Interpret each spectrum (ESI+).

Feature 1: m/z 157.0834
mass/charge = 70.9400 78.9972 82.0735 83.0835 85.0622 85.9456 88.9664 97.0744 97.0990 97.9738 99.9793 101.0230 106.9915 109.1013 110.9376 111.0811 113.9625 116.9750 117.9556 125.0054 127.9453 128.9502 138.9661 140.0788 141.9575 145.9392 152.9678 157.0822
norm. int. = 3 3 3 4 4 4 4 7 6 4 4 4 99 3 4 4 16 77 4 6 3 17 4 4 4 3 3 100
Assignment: Tentative composition C6H14NaO3+. This spectrum alone may not be enough to confirm it. Much of the strong signal is not assigned to this ion. RT 136 s.

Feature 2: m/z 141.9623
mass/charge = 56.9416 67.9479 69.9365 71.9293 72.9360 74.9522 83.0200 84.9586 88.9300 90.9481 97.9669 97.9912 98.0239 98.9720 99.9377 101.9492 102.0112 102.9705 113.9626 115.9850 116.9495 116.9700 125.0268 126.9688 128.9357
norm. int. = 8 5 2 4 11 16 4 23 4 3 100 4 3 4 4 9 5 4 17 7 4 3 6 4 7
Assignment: Likely inorganic or metal-containing ion. RT 133 s.

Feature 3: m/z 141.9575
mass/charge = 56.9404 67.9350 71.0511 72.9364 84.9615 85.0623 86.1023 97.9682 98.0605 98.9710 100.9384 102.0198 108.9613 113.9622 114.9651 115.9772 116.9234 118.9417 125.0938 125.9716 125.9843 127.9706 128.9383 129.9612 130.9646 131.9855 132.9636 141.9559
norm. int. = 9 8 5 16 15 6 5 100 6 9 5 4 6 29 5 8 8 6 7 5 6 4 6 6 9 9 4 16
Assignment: Likely inorganic or metal-containing ion. RT 141 s.

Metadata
Acquired on: impact
Method: RP UPLC C18, Bruker impact II qTOF
Run type: blank
Data set: qTOF data for P. camemberti grown with E. coli or P. psychrophila
Tags: cheese, fungi
